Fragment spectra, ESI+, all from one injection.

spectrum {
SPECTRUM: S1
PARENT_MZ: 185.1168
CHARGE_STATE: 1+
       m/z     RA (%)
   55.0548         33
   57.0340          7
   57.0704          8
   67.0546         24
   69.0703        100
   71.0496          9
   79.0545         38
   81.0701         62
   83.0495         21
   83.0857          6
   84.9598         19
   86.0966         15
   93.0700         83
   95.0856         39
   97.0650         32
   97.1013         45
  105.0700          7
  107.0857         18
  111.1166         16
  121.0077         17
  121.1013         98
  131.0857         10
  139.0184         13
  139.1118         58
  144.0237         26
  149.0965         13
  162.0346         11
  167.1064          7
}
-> Losses from the precursor: 2 H2O to 149.0965, CH2O2 to 139.1118, CH2O2 + H2O to 121.1013, C2H2O3 to 111.1166. Fragments with one fitting formula: 139.1118 C9H15O+, 121.1013 C9H13+, 111.1166 C8H15+, 107.0857 C8H11+, 97.1013 C7H13+, 97.0650 C6H9O+, 95.0856 C7H11+, 93.0700 C7H9+, 83.0857 C6H11+, 83.0495 C5H7O+, 81.0701 C6H9+, 79.0545 C6H7+, 71.0496 C4H7O+, 69.0703 C5H9+, 67.0546 C5H7+, 57.0704 C4H9+, 57.0340 C3H5O+, 55.0548 C4H7+. RT 478 s.

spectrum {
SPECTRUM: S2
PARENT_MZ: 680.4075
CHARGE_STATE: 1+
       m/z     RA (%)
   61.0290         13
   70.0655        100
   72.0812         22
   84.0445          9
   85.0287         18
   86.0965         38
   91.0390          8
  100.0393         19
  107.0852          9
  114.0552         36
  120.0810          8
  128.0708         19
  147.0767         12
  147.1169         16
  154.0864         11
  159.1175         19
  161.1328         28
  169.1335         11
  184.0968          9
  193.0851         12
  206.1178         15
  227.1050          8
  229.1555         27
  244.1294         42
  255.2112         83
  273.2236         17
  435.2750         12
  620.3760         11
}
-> Fragments with one fitting formula: 161.1328 C12H17+, 159.1175 C12H15+, 154.0864 C8H12NO2+, 147.1169 C11H15+, 147.0767 C5H11N2O3+, 128.0708 C6H10NO2+, 120.0810 C8H10N+, 114.0552 C5H8NO2+, 107.0852 C8H11+, 100.0393 C4H6NO2+, 91.0390 C3H7O3+, 86.0965 C5H12N+, 85.0287 C4H5O2+, 84.0445 C4H6NO+, 72.0812 C4H10N+, 70.0655 C4H8N+, 61.0290 C2H5O2+. Possible markers: 86.0965 (leucine or isoleucine immonium), 70.0655 (proline immonium). RT 447 s.

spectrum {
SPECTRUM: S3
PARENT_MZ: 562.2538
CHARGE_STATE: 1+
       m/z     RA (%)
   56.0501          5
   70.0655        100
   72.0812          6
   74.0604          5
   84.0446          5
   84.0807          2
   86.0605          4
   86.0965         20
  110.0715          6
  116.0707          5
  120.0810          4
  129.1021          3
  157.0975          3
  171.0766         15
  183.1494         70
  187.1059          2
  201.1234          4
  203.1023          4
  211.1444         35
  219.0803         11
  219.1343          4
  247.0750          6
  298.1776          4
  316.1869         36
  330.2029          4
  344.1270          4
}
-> C23H40N5O9S+; most likely C23H39N5O9S as [M+H]+. No structure assigned. RT 270 s.
Candidates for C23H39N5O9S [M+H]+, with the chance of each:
CSCCC(NC(=O)C(N)CC(=O)O)C(=O)N1CCCC1C(=O)NC(CC(C)C)C(=O)NC(CO)C(=O)O (in silico) (0.11)
something else (0.89)
Annotated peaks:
344.1270: C14H22N3O5S+
330.2029: C15H28N3O5+
316.1869: C14H26N3O5+
219.1343: C9H19N2O4+
211.1444: C11H19N2O2+
201.1234: C9H17N2O3+
183.1494: C10H19N2O+
171.0766: C7H11N2O3+
120.0810: C8H10N+
116.0707: C5H10NO2+
110.0715: C5H8N3+
86.0965: C5H12N+
84.0446: C4H6NO+
74.0604: C3H8NO+
72.0812: C4H10N+
70.0655: C4H8N+
56.0501: C3H6N+

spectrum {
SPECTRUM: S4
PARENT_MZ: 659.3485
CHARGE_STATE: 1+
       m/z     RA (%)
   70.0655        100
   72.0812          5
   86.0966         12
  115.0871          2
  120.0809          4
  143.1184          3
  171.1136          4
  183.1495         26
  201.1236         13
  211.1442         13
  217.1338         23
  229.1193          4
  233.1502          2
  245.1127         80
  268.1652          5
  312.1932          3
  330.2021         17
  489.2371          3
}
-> Fragments with one fitting formula: 86.0966 C5H12N+, 72.0812 C4H10N+, 70.0655 C4H8N+. Possible markers: 70.0655 (proline immonium). RT 308 s.

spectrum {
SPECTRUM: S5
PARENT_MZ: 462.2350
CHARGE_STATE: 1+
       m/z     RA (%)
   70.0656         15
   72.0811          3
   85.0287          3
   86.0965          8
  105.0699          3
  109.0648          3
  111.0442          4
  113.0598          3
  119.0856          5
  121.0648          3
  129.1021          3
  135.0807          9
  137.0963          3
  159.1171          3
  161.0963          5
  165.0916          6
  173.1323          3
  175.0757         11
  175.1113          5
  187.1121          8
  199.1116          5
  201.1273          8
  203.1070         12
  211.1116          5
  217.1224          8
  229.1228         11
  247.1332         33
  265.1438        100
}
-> [M+NH4]+ of C21H32O10; a weak lead is dihydrophaseic acid 4-O-glucoside, CC(C=CC1(O)C2(C)COC1(C)CC(OC1OC(CO)C(O)C(O)C1O)C2)=CC(=O)O or something close to it. Class: Prenol lipids. RT 248 s.
Candidates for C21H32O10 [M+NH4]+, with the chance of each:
dihydrophaseic acid 4-O-glucoside, CC(C=CC1(O)C2(C)COC1(C)CC(OC1OC(CO)C(O)C(O)C1O)C2)=CC(=O)O (0.60)
CC1C2(OC3OC(CO)C(O)C(O)C3O)CC34CC(=O)OC3(CC(O)C4C)C1(C)CO2 (0.07)
CC(C=CC1(O)C2(C)COC1(C)CC(O)C2)=CC(=O)OC1OC(CO)C(O)C(O)C1O (0.06)
something else (0.27)
Annotated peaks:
265.1438: C15H21O4+
247.1332: C15H19O3+
229.1228: C15H17O2+
217.1224: C14H17O2+
211.1116: C15H15O+
203.1070: C13H15O2+
201.1273: C14H17O+
199.1116: C14H15O+
187.1121: C13H15O+
175.1113: C12H15O+
175.0757: C11H11O2+
165.0916: C10H13O2+
161.0963: C11H13O+
135.0807: C9H11O+
119.0856: C9H11+

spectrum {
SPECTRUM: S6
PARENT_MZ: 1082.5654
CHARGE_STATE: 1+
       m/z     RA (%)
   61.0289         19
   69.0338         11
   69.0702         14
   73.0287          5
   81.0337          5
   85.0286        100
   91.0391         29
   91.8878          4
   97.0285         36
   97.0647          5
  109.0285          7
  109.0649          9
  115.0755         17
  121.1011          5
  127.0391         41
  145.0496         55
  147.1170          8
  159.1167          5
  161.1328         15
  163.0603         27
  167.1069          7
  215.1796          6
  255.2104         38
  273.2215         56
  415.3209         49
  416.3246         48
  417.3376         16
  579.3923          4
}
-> Fragments with one fitting formula: 161.1328 C12H17+, 147.1170 C11H15+, 127.0391 C6H7O3+, 121.1011 C9H13+, 115.0755 C6H11O2+, 109.0649 C7H9O+, 109.0285 C6H5O2+, 97.0285 C5H5O2+, 91.0391 C3H7O3+, 85.0286 C4H5O2+, 73.0287 C3H5O2+, 69.0702 C5H9+, 69.0338 C4H5O+, 61.0289 C2H5O2+. RT 456 s.

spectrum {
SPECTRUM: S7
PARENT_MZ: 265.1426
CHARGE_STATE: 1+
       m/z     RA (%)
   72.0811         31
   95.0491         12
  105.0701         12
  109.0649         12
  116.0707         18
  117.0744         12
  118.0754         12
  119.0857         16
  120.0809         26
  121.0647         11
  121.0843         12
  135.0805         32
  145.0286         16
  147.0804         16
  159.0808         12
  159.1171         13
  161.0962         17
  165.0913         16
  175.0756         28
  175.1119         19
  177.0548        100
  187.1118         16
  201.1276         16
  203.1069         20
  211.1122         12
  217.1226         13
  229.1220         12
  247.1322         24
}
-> Losses from the precursor: H2O to 247.1322, 2 H2O to 229.1220, CH2O2 + H2O to 201.1276, C6H10O4 to 119.0857. Fragments with one fitting formula: 159.1171 C12H15+, 135.0805 C9H11O+, 121.0647 C8H9O+, 120.0809 C8H10N+, 119.0857 C9H11+, 116.0707 C5H10NO2+, 109.0649 C7H9O+, 105.0701 C8H9+, 95.0491 C6H7O+, 72.0811 C4H10N+. Possible markers: 120.0809 (phenylalanine immonium). RT 237 s.

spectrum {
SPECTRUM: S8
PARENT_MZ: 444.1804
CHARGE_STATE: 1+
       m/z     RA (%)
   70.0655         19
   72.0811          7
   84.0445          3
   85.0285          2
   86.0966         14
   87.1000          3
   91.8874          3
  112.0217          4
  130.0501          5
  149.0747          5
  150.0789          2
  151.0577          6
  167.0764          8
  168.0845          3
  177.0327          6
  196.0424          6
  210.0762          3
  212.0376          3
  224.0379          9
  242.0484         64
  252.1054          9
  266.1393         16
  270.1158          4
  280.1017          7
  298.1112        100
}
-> Tentative composition C19H30N3O7S+. RT 360 s.
Annotated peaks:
298.1112: C14H20NO4S+
280.1017: C14H18NO3S+
270.1158: C13H20NO3S+
266.1393: C14H20NO4+
252.1054: C13H18NO2S+
242.0484: C10H12NO4S+
224.0379: C10H10NO3S+
196.0424: C9H10NO2S+
151.0577: C9H11S+
149.0747: C5H13N2OS+
130.0501: C5H8NO3+
112.0217: C5H6NS+
86.0966: C5H12N+
72.0811: C4H10N+
70.0655: C4H8N+

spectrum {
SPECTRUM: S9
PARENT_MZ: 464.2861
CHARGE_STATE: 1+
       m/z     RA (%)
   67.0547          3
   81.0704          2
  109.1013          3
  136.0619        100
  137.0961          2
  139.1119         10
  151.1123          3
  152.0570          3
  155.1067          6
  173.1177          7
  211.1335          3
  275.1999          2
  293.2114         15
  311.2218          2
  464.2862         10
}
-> C23H38N5O5+; most likely C23H37N5O5 as [M+H]+. No structure assigned. RT 488 s.
Annotated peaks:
464.2862: precursor
293.2114: C18H29O3+
173.1177: C9H17O3+
155.1067: C9H15O2+
139.1119: C9H15O+
136.0619: C5H6N5+

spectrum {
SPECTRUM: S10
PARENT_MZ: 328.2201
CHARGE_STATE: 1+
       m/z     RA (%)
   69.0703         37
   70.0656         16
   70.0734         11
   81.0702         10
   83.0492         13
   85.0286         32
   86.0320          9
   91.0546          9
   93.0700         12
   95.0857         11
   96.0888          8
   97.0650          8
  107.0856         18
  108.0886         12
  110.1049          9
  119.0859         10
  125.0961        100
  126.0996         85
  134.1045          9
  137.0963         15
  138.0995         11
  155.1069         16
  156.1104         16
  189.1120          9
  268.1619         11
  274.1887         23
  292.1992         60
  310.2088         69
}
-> Losses from the precursor: H2O to 310.2088, 2 H2O to 292.1992, 3 H2O to 274.1887. Fragments with one fitting formula: 125.0961 C8H13O+, 119.0859 C9H11+, 107.0856 C8H11+, 97.0650 C6H9O+, 95.0857 C7H11+, 93.0700 C7H9+, 91.0546 C7H7+, 85.0286 C4H5O2+, 83.0492 C5H7O+, 81.0702 C6H9+, 70.0656 C4H8N+, 69.0703 C5H9+. Possible markers: 70.0656 (proline immonium). RT 453 s.

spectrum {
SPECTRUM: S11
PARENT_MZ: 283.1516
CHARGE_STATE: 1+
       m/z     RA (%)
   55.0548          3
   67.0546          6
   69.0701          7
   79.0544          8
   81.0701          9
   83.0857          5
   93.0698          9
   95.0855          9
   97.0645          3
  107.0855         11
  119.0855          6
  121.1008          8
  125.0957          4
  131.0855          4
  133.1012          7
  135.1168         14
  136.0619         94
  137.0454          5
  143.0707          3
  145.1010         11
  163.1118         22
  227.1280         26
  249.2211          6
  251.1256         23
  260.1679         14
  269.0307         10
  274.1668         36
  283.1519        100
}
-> Losses from the precursor: CH4O to 251.1256. Fragments with one fitting formula: 145.1010 C11H13+, 136.0619 C5H6N5+, 133.1012 C10H13+, 121.1008 C9H13+, 119.0855 C9H11+, 107.0855 C8H11+, 95.0855 C7H11+, 93.0698 C7H9+, 83.0857 C6H11+, 81.0701 C6H9+, 79.0544 C6H7+, 69.0701 C5H9+, 67.0546 C5H7+. Possible markers: 136.0619 (protonated adenine). RT 466 s.

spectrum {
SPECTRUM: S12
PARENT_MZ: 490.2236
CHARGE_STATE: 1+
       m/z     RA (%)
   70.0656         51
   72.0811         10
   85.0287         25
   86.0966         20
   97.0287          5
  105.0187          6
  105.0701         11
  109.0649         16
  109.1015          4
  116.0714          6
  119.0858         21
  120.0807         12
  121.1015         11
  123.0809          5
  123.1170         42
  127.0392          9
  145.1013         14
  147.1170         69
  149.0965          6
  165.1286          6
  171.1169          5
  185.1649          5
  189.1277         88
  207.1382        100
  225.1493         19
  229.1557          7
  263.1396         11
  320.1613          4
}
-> Tentative formulas, best first: C29H32NO6+, score 0.67. Under C29H32NO6+: fragment formulas: 225.1493 C13H21O3+, 207.1382 C13H19O2+, 189.1277 C13H17O+, 171.1169 C13H15+, 149.0965 C10H13O+, 147.1170 C11H15+, 145.1013 C11H13+, 127.0392 C6H7O3+, 123.1170 C9H15+, 123.0809 C8H11O+, 121.1015 C9H13+, 120.0807 C8H10N+, 119.0858 C9H11+, 116.0714 C5H10NO2+, 109.1015 C8H13+, 109.0649 C7H9O+, 105.0701 C8H9+, 105.0187 C3H5O4+, 97.0287 C5H5O2+, 86.0966 C5H12N+, 85.0287 C4H5O2+, 72.0811 C4H10N+, 70.0656 C4H8N+. RT 356 s.

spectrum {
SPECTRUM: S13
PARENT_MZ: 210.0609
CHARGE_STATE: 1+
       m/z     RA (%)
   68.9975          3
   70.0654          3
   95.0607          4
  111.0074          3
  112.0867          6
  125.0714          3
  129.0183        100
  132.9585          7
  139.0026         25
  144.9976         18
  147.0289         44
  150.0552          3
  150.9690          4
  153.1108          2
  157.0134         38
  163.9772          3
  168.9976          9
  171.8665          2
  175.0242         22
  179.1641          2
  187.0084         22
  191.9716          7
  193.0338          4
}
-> Likely Citric acid, O=C(O)CC(O)(CC(=O)O)C(=O)O (C6H8O7, [M+NH4]+). Class: Carboxylic acids and derivatives. RT 83 s.
Candidates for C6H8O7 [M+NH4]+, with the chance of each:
Citric acid, O=C(O)CC(O)(CC(=O)O)C(=O)O (0.90)
something else (0.10)
Annotated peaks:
193.0338: C6H9O7+ loss of NH3
175.0242: C6H7O6+ loss of H2O + NH3
157.0134: C6H5O5+ loss of 2 H2O + NH3
147.0289: C5H7O5+ loss of CH5NO2
129.0183: C5H5O4+ loss of CH7NO3

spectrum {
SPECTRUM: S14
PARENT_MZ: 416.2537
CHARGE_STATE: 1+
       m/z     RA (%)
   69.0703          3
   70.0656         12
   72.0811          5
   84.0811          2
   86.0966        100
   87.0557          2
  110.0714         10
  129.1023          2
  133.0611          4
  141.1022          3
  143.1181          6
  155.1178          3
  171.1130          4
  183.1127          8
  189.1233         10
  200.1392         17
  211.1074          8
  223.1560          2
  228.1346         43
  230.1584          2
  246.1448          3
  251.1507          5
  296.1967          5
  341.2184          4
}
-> Tentative formulas, best first: C23H34N3O4+, score 0.77. If right, neutral C23H33N3O4, [M+H]+. Under C23H34N3O4+: fragments: 296.1967 C15H26N3O3+, 228.1346 C10H18N3O3+, 211.1074 C10H15N2O3+, 200.1392 C9H18N3O2+, 189.1233 C8H17N2O3+, 183.1127 C9H15N2O2+, 171.1130 C8H15N2O2+, 143.1181 C7H15N2O+, 110.0714 C5H8N3+, 86.0966 C5H12N+, 72.0811 C4H10N+, 70.0656 C4H8N+. RT 243 s.

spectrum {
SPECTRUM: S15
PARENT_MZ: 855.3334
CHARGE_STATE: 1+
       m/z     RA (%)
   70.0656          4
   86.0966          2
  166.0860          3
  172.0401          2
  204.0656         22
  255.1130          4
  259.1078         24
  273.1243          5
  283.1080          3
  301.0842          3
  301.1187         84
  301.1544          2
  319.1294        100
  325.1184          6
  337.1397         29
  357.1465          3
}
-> Tentative composition C41H51N4O16+. RT 388 s.
Annotated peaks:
337.1397: C16H21N2O6+
325.1184: C18H17N2O4+
319.1294: C16H19N2O5+
301.1187: C16H17N2O4+
273.1243: C15H17N2O3+
259.1078: C14H15N2O3+
255.1130: C15H15N2O2+
204.0656: C11H10NO3+

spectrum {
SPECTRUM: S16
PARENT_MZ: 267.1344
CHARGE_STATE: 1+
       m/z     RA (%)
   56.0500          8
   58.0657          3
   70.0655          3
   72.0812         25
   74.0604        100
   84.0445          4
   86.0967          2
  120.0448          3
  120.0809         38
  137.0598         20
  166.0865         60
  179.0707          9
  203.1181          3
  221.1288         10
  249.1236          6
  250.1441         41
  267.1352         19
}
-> [M+H]+ of C13H18N2O4; probably H-Thr-Phe-OH, CC(O)C(N)C(=O)NC(Cc1ccccc1)C(=O)O or a near isomer. Class: Carboxylic acids and derivatives. RT 123 s.
Candidates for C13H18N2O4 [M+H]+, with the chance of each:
H-Thr-Phe-OH, CC(O)C(N)C(=O)NC(Cc1ccccc1)C(=O)O (0.82)
something else (0.18)
Annotated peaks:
267.1352: precursor
249.1236: C13H17N2O3+ loss of H2O
221.1288: C12H17N2O2+ loss of CH2O2
179.0707: C10H11O3+ loss of C3H8N2O
166.0865: C9H12NO2+
137.0598: C8H9O2+
120.0809: C8H10N+
74.0604: C3H8NO+
72.0812: C4H10N+
56.0500: C3H6N+

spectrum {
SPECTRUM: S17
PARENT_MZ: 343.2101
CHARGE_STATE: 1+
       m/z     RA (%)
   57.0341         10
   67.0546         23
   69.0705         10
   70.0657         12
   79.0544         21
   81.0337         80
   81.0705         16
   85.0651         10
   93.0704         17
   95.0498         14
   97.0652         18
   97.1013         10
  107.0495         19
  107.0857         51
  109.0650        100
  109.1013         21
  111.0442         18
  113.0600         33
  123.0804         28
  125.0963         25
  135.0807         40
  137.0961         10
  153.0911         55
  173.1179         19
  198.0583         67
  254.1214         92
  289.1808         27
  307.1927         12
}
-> Fragments with one fitting formula: 173.1179 C9H17O3+, 137.0961 C9H13O+, 135.0807 C9H11O+, 125.0963 C8H13O+, 123.0804 C8H11O+, 113.0600 C6H9O2+, 111.0442 C6H7O2+, 109.1013 C8H13+, 109.0650 C7H9O+, 107.0857 C8H11+, 107.0495 C7H7O+, 97.1013 C7H13+, 97.0652 C6H9O+, 95.0498 C6H7O+, 93.0704 C7H9+, 85.0651 C5H9O+, 81.0705 C6H9+, 81.0337 C5H5O+, 79.0544 C6H7+, 70.0657 C4H8N+, 69.0705 C5H9+, 67.0546 C5H7+, 57.0341 C3H5O+. RT 450 s.

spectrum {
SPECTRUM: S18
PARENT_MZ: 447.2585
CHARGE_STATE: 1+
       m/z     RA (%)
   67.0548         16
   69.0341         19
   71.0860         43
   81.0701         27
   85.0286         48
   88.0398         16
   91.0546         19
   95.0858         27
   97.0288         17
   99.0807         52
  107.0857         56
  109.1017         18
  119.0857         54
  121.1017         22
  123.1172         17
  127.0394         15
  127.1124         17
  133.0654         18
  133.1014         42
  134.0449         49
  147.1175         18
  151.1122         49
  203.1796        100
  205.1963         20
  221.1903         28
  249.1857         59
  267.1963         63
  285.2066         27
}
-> Tentative composition C22H39O9+. RT 478 s.
Annotated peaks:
285.2066: C16H29O4+
267.1963: C16H27O3+
249.1857: C16H25O2+
221.1903: C15H25O+
203.1796: C15H23+
151.1122: C10H15O+
147.1175: C11H15+
133.1014: C10H13+
133.0654: C9H9O+
127.1124: C8H15O+
127.0394: C6H7O3+
123.1172: C9H15+
121.1017: C9H13+
119.0857: C9H11+
109.1017: C8H13+
107.0857: C8H11+
99.0807: C6H11O+
97.0288: C5H5O2+
95.0858: C7H11+
91.0546: C7H7+
85.0286: C4H5O2+
81.0701: C6H9+
71.0860: C5H11+
69.0341: C4H5O+
67.0548: C5H7+

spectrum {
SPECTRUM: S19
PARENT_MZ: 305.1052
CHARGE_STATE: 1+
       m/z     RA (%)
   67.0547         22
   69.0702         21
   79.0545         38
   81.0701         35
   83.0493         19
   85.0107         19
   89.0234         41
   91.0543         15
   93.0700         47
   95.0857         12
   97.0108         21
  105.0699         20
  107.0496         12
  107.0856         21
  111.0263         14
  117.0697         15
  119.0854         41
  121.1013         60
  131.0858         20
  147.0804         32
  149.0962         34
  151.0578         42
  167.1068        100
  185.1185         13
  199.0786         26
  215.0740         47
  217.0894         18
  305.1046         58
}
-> Tentative formulas, best first: C13H21O6S+, score 0.83. If right, neutral C13H20O6S, [M+H]+. Under C13H21O6S+: peaks explained: 217.0894 C10H17O3S+, 215.0740 C10H15O3S+, 199.0786 C10H15O2S+, 167.1068 C10H15O2+, 151.0578 C9H11S+, 149.0962 C10H13O+, 147.0804 C10H11O+, 131.0858 C10H11+, 121.1013 C9H13+, 119.0854 C9H11+, 117.0697 C9H9+, 111.0263 C6H7S+, 107.0856 C8H11+, 107.0496 C7H7O+, 105.0699 C8H9+, 97.0108 C5H5S+, 95.0857 C7H11+, 93.0700 C7H9+, 91.0543 C7H7+, 89.0234 C3H5O3+, 85.0107 C4H5S+, 83.0493 C5H7O+, 81.0701 C6H9+, 79.0545 C6H7+, 69.0702 C5H9+, 67.0547 C5H7+. RT 428 s.

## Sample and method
Species: Bacteroides thetaiotaomicron
Acquired on: Q Exactive
Run details: time: 0 h; strain: VPI-5482; extract: C18 SPE, methanol-water (1:1); treatment: Tomato extract; method: C18 reverse phase, positive mode, Q Exactive; medium: PSB
Data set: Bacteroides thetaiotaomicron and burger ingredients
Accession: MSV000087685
